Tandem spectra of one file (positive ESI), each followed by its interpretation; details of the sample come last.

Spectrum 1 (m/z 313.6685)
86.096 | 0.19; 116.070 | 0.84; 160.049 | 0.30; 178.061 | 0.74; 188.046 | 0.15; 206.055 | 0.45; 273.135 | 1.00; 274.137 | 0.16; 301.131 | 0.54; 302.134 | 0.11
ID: By mass alone: 86.096 C5H12N+. Eluted at 3.1 min.

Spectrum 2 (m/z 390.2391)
120.080 | 0.13 [C8H10N+]; 132.080 | 0.26 [C9H10N+]; 188.143 | 0.74 [C13H18N+]; 189.148 | 0.09; 245.165 | 0.23 [C15H21N2O+]; 273.160 | 0.38 [C16H21N2O2+]; 274.162 | 0.06; 277.155 | 1.00 [C15H21N2O3+]; 278.159 | 0.14; 390.238 | 0.63 [C21H32N3O4+ (precursor)]
ID: Ion formula probably C21H32N3O4+. Eluted at 3.0 min.

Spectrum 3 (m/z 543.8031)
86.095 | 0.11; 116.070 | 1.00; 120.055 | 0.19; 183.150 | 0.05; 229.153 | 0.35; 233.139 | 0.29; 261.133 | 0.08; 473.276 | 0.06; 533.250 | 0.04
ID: By mass alone: 116.070 C5H10NO2+, 86.095 C5H12N+. Eluted at 3.0 min.

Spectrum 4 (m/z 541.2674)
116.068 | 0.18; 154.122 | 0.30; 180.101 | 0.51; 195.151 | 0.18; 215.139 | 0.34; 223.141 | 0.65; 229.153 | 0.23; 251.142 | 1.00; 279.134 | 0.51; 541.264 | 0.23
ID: No confident match or formula. Eluted at 3.1 min.

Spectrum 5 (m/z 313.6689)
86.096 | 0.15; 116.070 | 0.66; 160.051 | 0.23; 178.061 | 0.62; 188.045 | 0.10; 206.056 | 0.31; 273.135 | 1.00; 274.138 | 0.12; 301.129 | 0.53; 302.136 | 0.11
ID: By mass alone: 86.096 C5H12N+. Eluted at 3.1 min.

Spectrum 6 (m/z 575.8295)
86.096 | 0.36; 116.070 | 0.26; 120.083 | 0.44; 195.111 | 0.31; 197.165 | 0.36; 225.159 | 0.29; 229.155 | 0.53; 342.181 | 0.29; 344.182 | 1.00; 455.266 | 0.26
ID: By mass alone: 116.070 C5H10NO2+, 86.096 C5H12N+. Eluted at 3.0 min.

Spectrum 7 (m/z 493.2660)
194.117 | 1.00 [C11H16NO2+]; 215.137 | 0.20 [C10H19N2O3+]; 223.145 | 0.74 [C12H19N2O2+]; 251.137 | 0.19 [C13H19N2O3+]; 279.134 | 0.90 [C14H19N2O4+]; 348.196 | 0.24 [C23H26NO2+]; 349.194 | 0.20 [C15H29N2O7+]; 376.187 | 0.37 [C19H26N3O5+]; 447.256 | 0.17 [C23H35N4O5+ (CH2O2 lost)]; 493.267 | 0.24 [C24H37N4O7+ (precursor)]
ID: Ion C24H37N4O7+, likely [M+H]+ of C24H36N4O7; structure open. Eluted at 3.1 min.

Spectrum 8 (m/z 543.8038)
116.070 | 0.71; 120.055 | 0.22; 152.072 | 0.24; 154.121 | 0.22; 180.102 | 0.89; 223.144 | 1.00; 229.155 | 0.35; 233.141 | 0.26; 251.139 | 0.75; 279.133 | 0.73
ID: By mass alone: 116.070 C5H10NO2+. Eluted at 3.1 min.

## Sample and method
Source given for the study: Homo sapiens
MS platform: maXis
Sample metadata: extract: SPE, 100% methanol elution; medium: tryptic soy broth; strain: Fusobacterium sp. CM21; setting: anaerobic; material: culture supernatant; method: C18 reverse phase, positive ESI, maXis Impact HD
Dataset: HMP cultures full set
Repository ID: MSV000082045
